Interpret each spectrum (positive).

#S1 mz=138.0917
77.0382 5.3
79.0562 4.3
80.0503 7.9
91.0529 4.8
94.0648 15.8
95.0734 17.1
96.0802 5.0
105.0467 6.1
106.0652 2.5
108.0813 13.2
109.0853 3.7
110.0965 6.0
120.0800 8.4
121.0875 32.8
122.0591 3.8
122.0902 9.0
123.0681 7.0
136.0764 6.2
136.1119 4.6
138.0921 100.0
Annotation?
C8H12NO+; most likely C8H11NO as [M+H]+. No structure assigned. (p = 0.91). Observed at 9.1 min.
Assigned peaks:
- 138.0921: precursor
- 123.0681: C7H9NO+•
- 120.0800: C8H10N+ loss of H2O
- 110.0965: C7H12N+ loss of CO
- 108.0813: C7H10N+ loss of CH2O
- 106.0652: C7H8N+ loss of CH4O
- 96.0802: C6H10N+ loss of C2H2O
- 94.0648: C6H8N+ loss of C2H4O
- 80.0503: C5H6N+ loss of C3H6O
- 77.0382: C6H5+ loss of C2H7NO

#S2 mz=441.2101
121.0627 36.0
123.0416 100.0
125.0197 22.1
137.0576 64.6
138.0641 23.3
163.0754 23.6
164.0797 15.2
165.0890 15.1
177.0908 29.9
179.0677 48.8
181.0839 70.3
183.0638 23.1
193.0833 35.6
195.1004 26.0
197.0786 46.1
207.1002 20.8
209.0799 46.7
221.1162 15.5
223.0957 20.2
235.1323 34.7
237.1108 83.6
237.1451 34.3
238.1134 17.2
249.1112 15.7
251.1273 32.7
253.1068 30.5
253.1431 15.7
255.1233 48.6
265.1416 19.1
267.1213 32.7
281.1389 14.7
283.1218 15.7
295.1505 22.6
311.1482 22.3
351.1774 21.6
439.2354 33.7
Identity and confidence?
Best ion formula, uncertain: C20H34NaO9+. This scan alone may not settle the call. (p = 0.76). Observed at 9.1 min.
Assigned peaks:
- 351.1774: C17H28NaO6+ loss of C3H6O3
- 295.1505: C14H24NaO5+ loss of C6H10O4
- 267.1213: C12H20NaO5+ loss of C8H14O4
- 265.1416: C13H22NaO4+ loss of C7H12O5
- 255.1233: C13H19O5+ loss of C7H15NaO4
- 249.1112: C12H18NaO4+ loss of C8H16O5
- 237.1108: C11H18NaO4+
- 221.1162: C11H18NaO3+
- 207.1002: C10H16NaO3+
- 197.0786: C8H14NaO4+
- 195.1004: C9H16NaO3+
- 193.0833: C9H14NaO3+
- 183.0638: C7H12NaO4+
- 181.0839: C8H14NaO3+
- 179.0677: C8H12NaO3+
- 177.0908: C11H13O2+
- 165.0890: C8H14NaO2+
- 163.0754: C10H11O2+
- 121.0627: C6H10NaO+

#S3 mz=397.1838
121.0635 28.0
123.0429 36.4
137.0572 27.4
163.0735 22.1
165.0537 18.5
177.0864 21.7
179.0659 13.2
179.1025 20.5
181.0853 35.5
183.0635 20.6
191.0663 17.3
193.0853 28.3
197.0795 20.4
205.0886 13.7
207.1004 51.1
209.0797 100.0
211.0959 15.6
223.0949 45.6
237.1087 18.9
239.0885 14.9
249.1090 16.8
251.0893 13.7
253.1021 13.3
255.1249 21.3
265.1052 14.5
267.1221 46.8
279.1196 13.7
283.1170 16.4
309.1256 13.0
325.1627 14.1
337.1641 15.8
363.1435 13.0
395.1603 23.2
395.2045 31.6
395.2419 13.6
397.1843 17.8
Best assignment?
Best ion formula, uncertain: C20H29O8+. This scan alone may not settle the call. Observed at 9.0 min.

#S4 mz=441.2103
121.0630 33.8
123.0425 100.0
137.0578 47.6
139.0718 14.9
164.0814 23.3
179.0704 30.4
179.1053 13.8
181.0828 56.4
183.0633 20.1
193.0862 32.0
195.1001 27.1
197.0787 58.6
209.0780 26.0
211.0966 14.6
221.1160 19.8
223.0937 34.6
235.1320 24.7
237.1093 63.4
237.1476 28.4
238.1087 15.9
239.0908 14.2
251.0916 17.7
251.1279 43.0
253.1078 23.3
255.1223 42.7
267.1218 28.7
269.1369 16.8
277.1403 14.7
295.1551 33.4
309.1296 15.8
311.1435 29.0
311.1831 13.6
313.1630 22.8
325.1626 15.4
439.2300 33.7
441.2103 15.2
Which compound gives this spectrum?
C20H34NaO9+; most likely C20H34O9 as [M+Na]+. No structure assigned. This scan alone may not settle the call. (p = 0.81). Observed at 9.1 min.
Assigned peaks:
- 441.2103: precursor
- 325.1626: C15H26NaO6+ loss of C5H8O3
- 313.1630: C14H26NaO6+ loss of C6H8O3
- 311.1831: C15H28NaO5+ loss of C5H6O4
- 309.1296: C14H22NaO6+ loss of C6H12O3
- 295.1551: C16H23O5+ loss of C4H11NaO4
- 277.1403: C14H22NaO4+ loss of C6H12O5
- 269.1369: C12H22NaO5+ loss of C8H12O4
- 253.1078: C13H17O5+ loss of C7H17NaO4
- 251.0916: C11H16NaO5+ loss of C9H18O4
- 237.1093: C11H18NaO4+
- 223.0937: C10H16NaO4+
- 221.1160: C11H18NaO3+
- 211.0966: C11H15O4+
- 197.0787: C8H14NaO4+
- 195.1001: C9H16NaO3+
- 193.0862: C11H13O3+
- 183.0633: C7H12NaO4+
- 181.0828: C8H14NaO3+
- 179.1053: C9H16NaO2+
- 179.0704: C10H11O3+
- 121.0630: C6H10NaO+

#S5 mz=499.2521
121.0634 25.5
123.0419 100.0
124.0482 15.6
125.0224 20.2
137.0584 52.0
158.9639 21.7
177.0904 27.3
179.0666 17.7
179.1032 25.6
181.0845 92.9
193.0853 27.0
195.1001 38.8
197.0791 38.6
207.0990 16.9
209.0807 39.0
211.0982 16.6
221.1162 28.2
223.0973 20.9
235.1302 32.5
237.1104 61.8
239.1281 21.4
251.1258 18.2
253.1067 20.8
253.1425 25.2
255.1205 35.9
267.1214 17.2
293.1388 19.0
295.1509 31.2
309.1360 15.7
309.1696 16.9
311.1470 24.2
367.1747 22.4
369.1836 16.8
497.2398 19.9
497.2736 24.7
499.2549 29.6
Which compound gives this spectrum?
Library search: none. Formula candidates: C23H40NaO10+, score 0.14. Observed at 9.2 min.

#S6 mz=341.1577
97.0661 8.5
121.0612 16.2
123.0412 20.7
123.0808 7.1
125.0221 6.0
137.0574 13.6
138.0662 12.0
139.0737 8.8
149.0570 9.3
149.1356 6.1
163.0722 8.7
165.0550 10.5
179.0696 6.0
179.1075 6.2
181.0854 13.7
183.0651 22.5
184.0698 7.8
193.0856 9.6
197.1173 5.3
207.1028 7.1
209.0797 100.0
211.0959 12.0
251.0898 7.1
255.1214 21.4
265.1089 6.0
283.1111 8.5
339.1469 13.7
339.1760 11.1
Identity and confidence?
Best ion formula, uncertain: C15H26NaO7+. The call may need more than this one scan. (p = 0.69). Observed at 9.0 min.
Assigned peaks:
- 255.1214: C11H20NaO5+ loss of C4H6O2
- 251.0898: C11H16NaO5+ loss of C4H10O2
- 207.1028: C12H15O3+ loss of C3H11NaO4
- 197.1173: C11H17O3+ loss of C4H9NaO4
- 193.0856: C9H14NaO3+ loss of C6H12O4
- 183.0651: C9H11O4+ loss of C6H15NaO3
- 179.1075: C11H15O2+ loss of C4H11NaO5
- 165.0550: C9H9O3+ loss of C6H17NaO4
- 149.0570: C7H10NaO2+ loss of C8H16O5
- 139.0737: C6H12NaO2+
- 125.0221: C4H6NaO3+
- 123.0808: C8H11O+
- 97.0661: C6H9O+

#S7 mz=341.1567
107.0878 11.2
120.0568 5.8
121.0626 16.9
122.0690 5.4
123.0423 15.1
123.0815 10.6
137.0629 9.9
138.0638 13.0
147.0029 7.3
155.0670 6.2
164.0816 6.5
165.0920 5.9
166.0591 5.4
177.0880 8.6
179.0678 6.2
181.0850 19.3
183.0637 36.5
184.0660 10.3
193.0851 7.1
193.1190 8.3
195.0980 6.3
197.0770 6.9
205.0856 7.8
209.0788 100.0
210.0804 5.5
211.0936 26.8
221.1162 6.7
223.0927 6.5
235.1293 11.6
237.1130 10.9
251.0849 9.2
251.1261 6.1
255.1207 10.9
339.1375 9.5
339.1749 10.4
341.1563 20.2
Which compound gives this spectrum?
Best ion formula, uncertain: C15H26NaO7+. The call may need more than this one scan. (p = 0.56). Observed at 9.1 min.
Assigned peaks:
- 341.1563: precursor
- 255.1207: C11H20NaO5+ loss of C4H6O2
- 251.1261: C12H20NaO4+ loss of C3H6O3
- 237.1130: C13H17O4+ loss of C2H9NaO3
- 221.1162: C11H18NaO3+ loss of C4H8O4
- 211.0936: C9H16NaO4+ loss of C6H10O3
- 193.0851: C9H14NaO3+ loss of C6H12O4
- 183.0637: C7H12NaO4+ loss of C8H14O3
- 181.0850: C8H14NaO3+ loss of C7H12O4
- 179.0678: C8H12NaO3+ loss of C7H14O4
- 177.0880: C9H14NaO2+ loss of C6H12O5
- 165.0920: C10H13O2+ loss of C5H13NaO5
- 123.0815: C8H11O+
- 121.0626: C6H10NaO+

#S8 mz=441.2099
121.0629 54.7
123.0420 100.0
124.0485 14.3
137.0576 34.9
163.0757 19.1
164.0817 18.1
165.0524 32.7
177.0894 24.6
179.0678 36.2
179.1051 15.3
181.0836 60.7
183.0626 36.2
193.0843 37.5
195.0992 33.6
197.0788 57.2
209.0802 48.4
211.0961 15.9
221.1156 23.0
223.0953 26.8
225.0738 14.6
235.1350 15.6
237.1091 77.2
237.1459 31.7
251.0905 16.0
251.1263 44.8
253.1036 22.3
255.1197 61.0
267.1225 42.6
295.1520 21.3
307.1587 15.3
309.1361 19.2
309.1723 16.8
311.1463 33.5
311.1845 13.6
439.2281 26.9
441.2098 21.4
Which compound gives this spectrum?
C20H34NaO9+; most likely C20H34O9 as [M+Na]+. No structure assigned. This scan alone may not settle the call. (p = 0.71). Observed at 9.1 min.
Assigned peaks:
- 441.2098: precursor
- 311.1463: C14H24NaO6+ loss of C6H10O3
- 309.1723: C17H25O5+ loss of C3H9NaO4
- 295.1520: C14H24NaO5+ loss of C6H10O4
- 255.1197: C11H20NaO5+ loss of C9H14O4
- 253.1036: C11H18NaO5+ loss of C9H16O4
- 251.1263: C12H20NaO4+ loss of C8H14O5
- 251.0905: C11H16NaO5+ loss of C9H18O4
- 237.1459: C12H22NaO3+
- 237.1091: C11H18NaO4+
- 235.1350: C14H19O3+
- 225.0738: C9H14NaO5+
- 223.0953: C10H16NaO4+
- 221.1156: C11H18NaO3+
- 197.0788: C8H14NaO4+
- 195.0992: C9H16NaO3+
- 193.0843: C9H14NaO3+
- 183.0626: C7H12NaO4+
- 181.0836: C8H14NaO3+
- 179.1051: C9H16NaO2+
- 179.0678: C8H12NaO3+
- 177.0894: C9H14NaO2+
- 165.0524: C7H10NaO3+
- 163.0757: C10H11O2+
- 121.0629: C6H10NaO+

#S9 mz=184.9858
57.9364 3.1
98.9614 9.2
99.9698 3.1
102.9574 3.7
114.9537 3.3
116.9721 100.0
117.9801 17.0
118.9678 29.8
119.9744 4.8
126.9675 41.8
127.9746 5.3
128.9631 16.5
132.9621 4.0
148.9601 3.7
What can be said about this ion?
Likely inorganic or metal-containing ion. (p = 0.80). Observed at 9.3 min.

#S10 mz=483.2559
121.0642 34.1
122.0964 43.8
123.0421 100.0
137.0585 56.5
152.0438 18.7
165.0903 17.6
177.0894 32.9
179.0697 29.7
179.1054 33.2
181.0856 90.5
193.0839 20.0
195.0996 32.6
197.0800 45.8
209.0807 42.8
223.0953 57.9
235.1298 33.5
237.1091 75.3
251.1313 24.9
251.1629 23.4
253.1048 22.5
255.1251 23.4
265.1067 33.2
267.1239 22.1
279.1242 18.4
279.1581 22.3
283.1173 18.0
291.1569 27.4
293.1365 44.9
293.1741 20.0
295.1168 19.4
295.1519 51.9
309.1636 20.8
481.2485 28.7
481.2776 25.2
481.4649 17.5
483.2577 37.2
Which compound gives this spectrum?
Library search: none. No confident formula. Low-mass fragments fit 122.0964 C8H12N+. Observed at 9.0 min.

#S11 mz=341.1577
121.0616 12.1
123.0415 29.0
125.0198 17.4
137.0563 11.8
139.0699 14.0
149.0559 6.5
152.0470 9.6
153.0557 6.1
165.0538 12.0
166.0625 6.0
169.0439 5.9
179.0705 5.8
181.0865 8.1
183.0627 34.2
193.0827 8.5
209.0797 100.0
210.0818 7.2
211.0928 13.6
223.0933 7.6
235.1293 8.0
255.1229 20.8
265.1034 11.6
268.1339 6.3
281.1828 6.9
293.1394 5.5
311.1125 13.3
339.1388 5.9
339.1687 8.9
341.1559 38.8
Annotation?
Best ion formula, uncertain: C15H26NaO7+. The call may need more than this one scan. (p = 0.67). Observed at 9.1 min.
Assigned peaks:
- 341.1559: precursor
- 311.1125: C13H20NaO7+ loss of C2H6
- 223.0933: C10H16NaO4+ loss of C5H10O3
- 193.0827: C9H14NaO3+ loss of C6H12O4
- 183.0627: C7H12NaO4+ loss of C8H14O3
- 181.0865: C10H13O3+ loss of C5H13NaO4
- 179.0705: C10H11O3+ loss of C5H15NaO4
- 165.0538: C7H10NaO3+ loss of C8H16O4
- 153.0557: C8H9O3+ loss of C7H17NaO4
- 121.0616: C6H10NaO+

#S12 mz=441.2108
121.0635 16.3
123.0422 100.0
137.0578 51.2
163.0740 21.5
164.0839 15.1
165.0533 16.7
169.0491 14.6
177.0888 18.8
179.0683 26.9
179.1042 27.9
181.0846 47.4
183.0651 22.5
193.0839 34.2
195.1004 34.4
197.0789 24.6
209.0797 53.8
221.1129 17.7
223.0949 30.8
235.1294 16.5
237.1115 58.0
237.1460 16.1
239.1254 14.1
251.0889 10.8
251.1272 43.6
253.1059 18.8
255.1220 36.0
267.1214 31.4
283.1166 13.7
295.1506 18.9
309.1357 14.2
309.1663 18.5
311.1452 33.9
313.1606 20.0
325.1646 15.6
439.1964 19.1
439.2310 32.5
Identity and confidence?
Best ion formula, uncertain: C20H34NaO9+. This scan alone may not settle the call. (p = 0.74). Observed at 9.0 min.
Assigned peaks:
- 311.1452: C14H24NaO6+ loss of C6H10O3
- 309.1663: C15H26NaO5+ loss of C5H8O4
- 295.1506: C14H24NaO5+ loss of C6H10O4
- 267.1214: C12H20NaO5+ loss of C8H14O4
- 253.1059: C11H18NaO5+ loss of C9H16O4
- 251.0889: C11H16NaO5+ loss of C9H18O4
- 239.1254: C11H20NaO4+
- 237.1460: C12H22NaO3+
- 223.0949: C10H16NaO4+
- 197.0789: C8H14NaO4+
- 195.1004: C9H16NaO3+
- 193.0839: C9H14NaO3+
- 183.0651: C9H11O4+
- 181.0846: C8H14NaO3+
- 179.1042: C9H16NaO2+
- 179.0683: C8H12NaO3+
- 177.0888: C9H14NaO2+
- 165.0533: C7H10NaO3+
- 164.0839: C10H12O2+•
- 163.0740: C8H12NaO2+
- 121.0635: C6H10NaO+

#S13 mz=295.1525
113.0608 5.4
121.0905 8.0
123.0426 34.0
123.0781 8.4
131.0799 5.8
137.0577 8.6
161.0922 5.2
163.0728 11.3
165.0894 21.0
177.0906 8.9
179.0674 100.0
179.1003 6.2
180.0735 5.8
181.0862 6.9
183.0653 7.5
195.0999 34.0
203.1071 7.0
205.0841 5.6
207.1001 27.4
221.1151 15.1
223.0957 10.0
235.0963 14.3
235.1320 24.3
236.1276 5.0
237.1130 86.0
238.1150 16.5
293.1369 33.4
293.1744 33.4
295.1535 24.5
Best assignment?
Best ion formula, uncertain: C14H24NaO5+. (p = 0.80). Observed at 9.0 min.
Chance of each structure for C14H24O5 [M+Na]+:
- 1,2-bis[(4S)-2,2-dimethyl-1,3-dioxolan-4-yl]but-3-en-2-ol, C=CC(O)(CC1COC(C)(C)O1)C1COC(C)(C)O1 0.16
- none of these 0.84
Assigned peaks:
- 295.1535: precursor
- 235.1320: C12H20NaO3+ loss of C2H4O2
- 235.0963: C11H16NaO4+ loss of C3H8O
- 221.1151: C11H18NaO3+ loss of C3H6O2
- 207.1001: C10H16NaO3+ loss of C4H8O2
- 205.0841: C10H14NaO3+ loss of C4H10O2
- 203.1071: C13H15O2+ loss of CH9NaO3
- 195.0999: C9H16NaO3+ loss of C5H8O2
- 183.0653: C9H11O4+ loss of C5H13NaO
- 181.0862: C10H13O3+ loss of C4H11NaO2
- 179.0674: C8H12NaO3+ loss of C6H12O2
- 165.0894: C8H14NaO2+ loss of C6H10O3
- 163.0728: C8H12NaO2+ loss of C6H12O3
- 123.0781: C6H12NaO+ loss of C8H12O4
- 113.0608: C6H9O2+ loss of C8H15NaO3

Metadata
Source: Eucasphaeria capensis
Mass spectrometer: impact HD
Preparation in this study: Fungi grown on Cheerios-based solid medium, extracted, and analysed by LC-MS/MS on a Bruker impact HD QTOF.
Material: fungal culture extract
Medium: Cheerios-based medium
Study: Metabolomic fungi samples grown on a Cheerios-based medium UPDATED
Keywords: Metabolomic, fungi, Microbes, Cheerios
